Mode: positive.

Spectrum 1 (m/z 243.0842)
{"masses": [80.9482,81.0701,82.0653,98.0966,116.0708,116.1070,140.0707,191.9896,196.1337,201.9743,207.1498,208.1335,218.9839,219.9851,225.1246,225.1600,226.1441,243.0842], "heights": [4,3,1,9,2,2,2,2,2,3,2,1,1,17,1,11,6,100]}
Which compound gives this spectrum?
Best ion formula, uncertain: C9H16NaO6+. This ion alone may not settle the call. RT = 1.2 min

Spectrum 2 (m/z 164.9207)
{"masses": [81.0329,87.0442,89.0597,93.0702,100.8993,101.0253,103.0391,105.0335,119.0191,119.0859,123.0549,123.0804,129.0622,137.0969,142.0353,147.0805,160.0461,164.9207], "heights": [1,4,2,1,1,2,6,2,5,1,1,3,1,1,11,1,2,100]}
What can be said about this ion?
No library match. No confident formula. RT = 1.2 min

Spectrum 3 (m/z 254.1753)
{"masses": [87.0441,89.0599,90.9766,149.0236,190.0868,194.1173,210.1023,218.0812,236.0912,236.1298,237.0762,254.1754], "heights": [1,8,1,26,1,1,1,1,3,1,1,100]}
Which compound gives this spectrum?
Best ion formula, uncertain: C14H24NO3+. This scan alone may not settle the call. RT = 1.5 min

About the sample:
Source given for the study: environmental samples
MS platform: Q Exactive
Material: reef water dissolved organic matter
Setting: coral reef
Dataset: Moorea2021 Diel PearlJam Recharge
Keywords: Coral reefs, DOM
